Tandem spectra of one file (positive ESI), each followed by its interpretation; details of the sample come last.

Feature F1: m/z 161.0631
61.0109:87[C2H5S+ loss of C5H8O2] 71.0493:109[C4H7O+ loss of C3H6OS] 87.0442:76[C4H7O2+ loss of C3H6S] 99.0442:489[C5H7O2+ loss of C2H6S] 101.0598:95[C5H9O2+ loss of C2H4S] 119.0189:43 129.0546:65 133.0650:83 144.0658:36 161.0633:999[C7H13O2S+ (precursor)]
-> Ion formula probably C7H13O2S+. This spectrum alone may not be enough to confirm it. (p = 0.70). Observed at 5.5 min.

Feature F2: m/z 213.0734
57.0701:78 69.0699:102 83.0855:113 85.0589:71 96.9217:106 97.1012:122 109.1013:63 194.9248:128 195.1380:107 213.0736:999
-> Fragments with one fitting formula: 83.0855 C6H11+, 69.0699 C5H9+, 57.0701 C4H9+. Observed at 5.5 min.

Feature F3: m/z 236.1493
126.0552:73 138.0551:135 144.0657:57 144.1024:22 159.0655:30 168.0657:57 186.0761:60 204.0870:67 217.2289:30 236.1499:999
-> Fragments with one fitting formula: 144.1024 C7H14NO2+. Observed at 5.6 min.

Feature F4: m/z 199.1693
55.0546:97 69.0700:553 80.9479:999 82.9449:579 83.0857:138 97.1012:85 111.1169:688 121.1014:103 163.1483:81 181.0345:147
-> Ion formula C12H23O2+; adduct and structure open. Observed at 5.6 min.

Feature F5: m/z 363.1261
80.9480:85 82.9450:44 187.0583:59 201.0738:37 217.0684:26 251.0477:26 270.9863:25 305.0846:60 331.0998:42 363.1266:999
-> C13H24NaO10+; most likely C13H24O10 as [M+Na]+. No structure assigned. Observed at 5.6 min.

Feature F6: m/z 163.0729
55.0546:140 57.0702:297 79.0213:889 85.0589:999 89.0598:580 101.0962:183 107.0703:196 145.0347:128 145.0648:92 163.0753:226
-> C10H11O2+; most likely C10H10O2 as [M+H]+. No structure assigned. Some main peaks are unassigned, so the spectrum may be mixed. Observed at 5.6 min.

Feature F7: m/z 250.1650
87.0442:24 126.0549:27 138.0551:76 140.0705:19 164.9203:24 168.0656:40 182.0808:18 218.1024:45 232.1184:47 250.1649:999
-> Fragments with one fitting formula: 87.0442 C4H7O2+. Observed at 5.6 min.

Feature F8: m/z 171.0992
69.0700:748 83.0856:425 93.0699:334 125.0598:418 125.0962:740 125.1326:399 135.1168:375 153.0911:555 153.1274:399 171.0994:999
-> Fragments with one fitting formula: 125.0598 C7H9O2+. Observed at 5.6 min.

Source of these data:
Listed for the study as a whole: Synechococcus, environmental samples
Acquired on: Q Exactive HF
Preparation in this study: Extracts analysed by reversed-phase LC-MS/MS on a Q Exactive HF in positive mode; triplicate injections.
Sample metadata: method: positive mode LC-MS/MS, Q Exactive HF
Study: DOM Interlab-LCMS 2021 - Lab24
MassIVE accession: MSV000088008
